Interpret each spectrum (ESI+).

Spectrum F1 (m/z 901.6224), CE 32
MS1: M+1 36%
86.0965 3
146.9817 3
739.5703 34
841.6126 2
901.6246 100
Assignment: Neutral losses: C6H10O5 to 739.5703. Small ions: 86.0965 C5H12N+. Formula: undetermined. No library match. RT = 18.9 min

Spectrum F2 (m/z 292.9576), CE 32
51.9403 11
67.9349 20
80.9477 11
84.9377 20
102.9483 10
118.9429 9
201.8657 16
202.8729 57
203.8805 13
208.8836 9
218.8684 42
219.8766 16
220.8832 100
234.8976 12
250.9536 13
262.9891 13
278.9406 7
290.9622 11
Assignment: Reads as inorganic or metal-containing ion. Estimated probability 0.80. RT = 18.9 min

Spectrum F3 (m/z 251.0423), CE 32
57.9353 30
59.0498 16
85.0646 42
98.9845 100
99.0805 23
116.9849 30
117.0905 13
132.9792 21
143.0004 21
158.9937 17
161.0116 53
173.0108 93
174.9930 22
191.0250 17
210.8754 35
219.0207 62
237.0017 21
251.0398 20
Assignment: Small ions: 99.0805 C6H11O+, 85.0646 C5H9O+. Formula: undetermined. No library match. The spectrum may be mixed. RT = 18.9 min

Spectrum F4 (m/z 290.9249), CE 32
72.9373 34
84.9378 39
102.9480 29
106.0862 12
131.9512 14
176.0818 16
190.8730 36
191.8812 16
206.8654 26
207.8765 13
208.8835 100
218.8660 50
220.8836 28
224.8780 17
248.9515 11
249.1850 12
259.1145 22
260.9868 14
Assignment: Reads as inorganic or metal-containing ion. Estimated probability 0.80. The spectrum may be mixed. RT = 18.9 min

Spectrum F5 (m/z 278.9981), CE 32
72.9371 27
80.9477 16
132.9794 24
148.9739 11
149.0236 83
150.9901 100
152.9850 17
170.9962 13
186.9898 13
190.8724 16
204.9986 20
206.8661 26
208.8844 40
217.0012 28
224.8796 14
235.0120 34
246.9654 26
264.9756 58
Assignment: Reads as inorganic or metal-containing ion. Estimated probability 0.80. The spectrum may be mixed. RT = 18.9 min

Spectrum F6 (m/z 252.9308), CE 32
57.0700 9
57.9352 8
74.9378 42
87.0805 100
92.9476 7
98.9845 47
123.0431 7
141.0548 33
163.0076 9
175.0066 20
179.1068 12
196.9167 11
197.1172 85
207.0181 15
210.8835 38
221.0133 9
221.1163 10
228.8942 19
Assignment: Neutral losses: C3H6 to 210.8835. Formula: undetermined. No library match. The spectrum may be mixed. RT = 18.9 min

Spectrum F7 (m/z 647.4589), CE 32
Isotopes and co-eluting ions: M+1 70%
57.0702 16 C4H9+
71.9343 3
80.9480 1
91.0542 2 C7H7+
133.1027 1
147.1169 27 C11H15+
147.1438 2
159.0203 1 C6H8O3P+
161.1326 2 C12H17+
189.1633 4 C14H21+
235.0511 19 C12H12O3P+
291.1147 17 C16H20O3P+
329.1676 2
347.1770 17 C20H28O3P+
385.2305 4
441.2911 19
591.3926 3
647.4576 100 precursor
Assignment: Tentatively Irgafos 168, CC(C)(C)c1ccc(OP(Oc2ccc(C(C)(C)C)cc2C(C)(C)C)Oc2ccc(C(C)(C)C)cc2C(C)(C)C)c(C(C)(C)C)c1 (C42H63O3P, [M+H]+). Likely class: Benzene and substituted derivatives. Estimated probability 0.61. RT = 18.9 min.
Possible structures for C42H63O3P [M+H]+ (probability): Irgafos 168, CC(C)(C)c1ccc(OP(Oc2ccc(C(C)(C)C)cc2C(C)(C)C)Oc2ccc(C(C)(C)C)cc2C(C)(C)C)c(C(C)(C)C)c1 61%; tris(3,5-ditert-butylphenyl) phosphite, CC(C)(C)c1cc(OP(Oc2cc(C(C)(C)C)cc(C(C)(C)C)c2)Oc2cc(C(C)(C)C)cc(C(C)(C)C)c2)cc(C(C)(C)C)c1 4%; not listed 35%

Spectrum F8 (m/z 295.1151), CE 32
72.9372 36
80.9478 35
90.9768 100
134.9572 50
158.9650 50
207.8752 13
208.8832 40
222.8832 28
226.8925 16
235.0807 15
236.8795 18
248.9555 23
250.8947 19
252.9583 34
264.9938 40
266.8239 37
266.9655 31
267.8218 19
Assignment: Reads as inorganic or metal-containing ion. Estimated probability 0.80. The spectrum may be mixed. RT = 18.9 min

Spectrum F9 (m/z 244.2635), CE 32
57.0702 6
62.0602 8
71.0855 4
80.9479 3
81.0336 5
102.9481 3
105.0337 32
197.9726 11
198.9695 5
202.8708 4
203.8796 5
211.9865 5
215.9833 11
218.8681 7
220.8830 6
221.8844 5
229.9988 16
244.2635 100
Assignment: Likely formula C15H33NO ([M+H]+, ion C15H34NO+). The spectrum may be mixed. RT = 18.9 min

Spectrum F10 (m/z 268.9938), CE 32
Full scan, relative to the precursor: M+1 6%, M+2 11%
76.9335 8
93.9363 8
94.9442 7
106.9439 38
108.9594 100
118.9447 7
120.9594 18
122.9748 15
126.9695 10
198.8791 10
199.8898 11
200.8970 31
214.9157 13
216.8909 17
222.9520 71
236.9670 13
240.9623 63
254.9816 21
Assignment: Reads as inorganic or metal-containing ion. Estimated probability 0.80. RT = 18.9 min

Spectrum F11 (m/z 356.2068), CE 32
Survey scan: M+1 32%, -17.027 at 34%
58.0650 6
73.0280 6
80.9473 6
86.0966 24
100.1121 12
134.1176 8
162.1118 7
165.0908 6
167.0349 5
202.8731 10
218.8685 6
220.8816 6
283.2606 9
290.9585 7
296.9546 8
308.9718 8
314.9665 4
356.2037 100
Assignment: Small ions: 134.1176 C6H16NO2+, 100.1121 C6H14N+, 86.0966 C5H12N+, 73.0280 C3H5O2+, 58.0650 C3H8N+. Possible markers: 86.0966 (leucine or isoleucine immonium). Formula: undetermined. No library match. RT = 18.9 min

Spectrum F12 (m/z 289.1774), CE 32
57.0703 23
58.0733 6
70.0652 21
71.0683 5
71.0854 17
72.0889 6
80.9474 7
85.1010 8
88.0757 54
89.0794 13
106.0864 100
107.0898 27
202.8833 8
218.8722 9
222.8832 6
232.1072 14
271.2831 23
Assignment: Small ions: 106.0864 C4H12NO2+, 88.0757 C4H10NO+, 85.1010 C6H13+, 71.0854 C5H11+, 70.0652 C4H8N+, 57.0703 C4H9+. Possible markers: 70.0652 (proline immonium). Formula: undetermined. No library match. The spectrum may be mixed. RT = 18.9 min

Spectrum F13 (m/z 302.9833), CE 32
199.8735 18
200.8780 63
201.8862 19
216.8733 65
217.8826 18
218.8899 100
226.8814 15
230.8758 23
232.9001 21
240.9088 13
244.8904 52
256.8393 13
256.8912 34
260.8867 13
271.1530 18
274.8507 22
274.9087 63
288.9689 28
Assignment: Reads as inorganic or metal-containing ion. Estimated probability 0.80. The spectrum may be mixed. RT = 18.9 min

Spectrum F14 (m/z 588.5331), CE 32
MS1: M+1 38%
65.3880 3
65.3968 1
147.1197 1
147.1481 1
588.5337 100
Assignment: The ion is C36H71NNaO3+. Another ion of the same compound would help confirm this. RT = 18.9 min

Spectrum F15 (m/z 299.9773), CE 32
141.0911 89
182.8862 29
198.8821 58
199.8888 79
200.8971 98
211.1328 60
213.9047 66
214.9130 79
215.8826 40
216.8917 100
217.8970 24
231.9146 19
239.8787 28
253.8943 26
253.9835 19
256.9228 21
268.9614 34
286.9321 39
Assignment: Reads as inorganic or metal-containing ion. Estimated probability 0.80. The spectrum may be mixed. RT = 18.9 min

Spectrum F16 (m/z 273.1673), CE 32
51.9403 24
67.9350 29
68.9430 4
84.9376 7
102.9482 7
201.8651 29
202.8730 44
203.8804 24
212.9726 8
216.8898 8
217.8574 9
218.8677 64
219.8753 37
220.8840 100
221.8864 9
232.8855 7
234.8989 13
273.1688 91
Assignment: Reads as inorganic or metal-containing ion. Estimated probability 0.80. The spectrum may be mixed. RT = 18.9 min

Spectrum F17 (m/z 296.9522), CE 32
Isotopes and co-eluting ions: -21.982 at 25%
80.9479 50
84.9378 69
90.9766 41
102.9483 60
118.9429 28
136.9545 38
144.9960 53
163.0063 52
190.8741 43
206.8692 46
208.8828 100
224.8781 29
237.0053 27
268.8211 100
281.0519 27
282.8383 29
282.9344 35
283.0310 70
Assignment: Reads as inorganic or metal-containing ion. Estimated probability 0.80. RT = 18.9 min

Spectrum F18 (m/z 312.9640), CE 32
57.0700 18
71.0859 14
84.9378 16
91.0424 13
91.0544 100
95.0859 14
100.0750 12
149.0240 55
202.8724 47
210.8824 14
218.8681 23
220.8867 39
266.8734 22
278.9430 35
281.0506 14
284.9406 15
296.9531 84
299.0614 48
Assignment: Small ions: 95.0859 C7H11+, 91.0544 C7H7+, 71.0859 C5H11+, 57.0700 C4H9+. Possible markers: 91.0544 (benzyl or tropylium). Formula: undetermined. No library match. The spectrum may be mixed. RT = 18.9 min

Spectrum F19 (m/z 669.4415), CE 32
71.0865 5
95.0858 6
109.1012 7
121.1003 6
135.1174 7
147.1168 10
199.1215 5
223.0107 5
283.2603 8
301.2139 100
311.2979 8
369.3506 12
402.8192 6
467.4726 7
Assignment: The ion is C42H63NaO3P+. Another ion of the same compound would help confirm this. The spectrum may be mixed. RT = 18.9 min

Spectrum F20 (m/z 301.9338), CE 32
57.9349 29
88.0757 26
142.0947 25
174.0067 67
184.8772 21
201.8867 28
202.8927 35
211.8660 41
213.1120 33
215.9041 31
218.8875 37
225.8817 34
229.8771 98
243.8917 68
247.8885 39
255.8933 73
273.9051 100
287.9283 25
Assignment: Reads as inorganic or metal-containing ion. Estimated probability 0.80. The spectrum may be mixed. RT = 19.0 min

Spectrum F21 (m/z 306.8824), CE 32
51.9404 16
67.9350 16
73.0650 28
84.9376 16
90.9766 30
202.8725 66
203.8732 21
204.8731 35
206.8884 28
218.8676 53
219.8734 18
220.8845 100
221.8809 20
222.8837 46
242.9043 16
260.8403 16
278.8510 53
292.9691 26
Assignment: Reads as inorganic or metal-containing ion. Estimated probability 0.80. The spectrum may be mixed. RT = 19.0 min

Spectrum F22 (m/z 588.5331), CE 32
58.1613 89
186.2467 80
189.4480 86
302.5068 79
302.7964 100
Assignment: The ion is C36H71NNaO3+. Another ion of the same compound would help confirm this. RT = 19.0 min

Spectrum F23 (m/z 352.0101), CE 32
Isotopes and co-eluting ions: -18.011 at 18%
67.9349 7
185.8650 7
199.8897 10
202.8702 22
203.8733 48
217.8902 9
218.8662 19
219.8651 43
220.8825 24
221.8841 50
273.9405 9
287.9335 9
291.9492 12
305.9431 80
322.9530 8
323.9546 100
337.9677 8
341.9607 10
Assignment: Reads as inorganic or metal-containing ion. Estimated probability 0.80. RT = 19.0 min

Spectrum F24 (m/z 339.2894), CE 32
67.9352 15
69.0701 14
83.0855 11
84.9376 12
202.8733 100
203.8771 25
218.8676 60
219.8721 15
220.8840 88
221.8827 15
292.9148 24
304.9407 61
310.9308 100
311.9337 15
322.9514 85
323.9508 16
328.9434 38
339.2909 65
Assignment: The ion is C21H39O3+. Possibly formed in the source. Much of the strong signal is not assigned to this ion. The spectrum may be mixed. RT = 19.0 min

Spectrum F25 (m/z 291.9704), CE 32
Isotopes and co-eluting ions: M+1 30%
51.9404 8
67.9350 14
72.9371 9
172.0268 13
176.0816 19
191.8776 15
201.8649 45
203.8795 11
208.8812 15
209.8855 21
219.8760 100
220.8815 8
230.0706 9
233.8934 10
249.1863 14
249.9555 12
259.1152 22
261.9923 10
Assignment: Reads as inorganic or metal-containing ion. Estimated probability 0.80. RT = 19.0 min

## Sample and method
Mass spectrometer: Thermo Q Exactive HF-X Orbitrap
Run type: pooled QC
Run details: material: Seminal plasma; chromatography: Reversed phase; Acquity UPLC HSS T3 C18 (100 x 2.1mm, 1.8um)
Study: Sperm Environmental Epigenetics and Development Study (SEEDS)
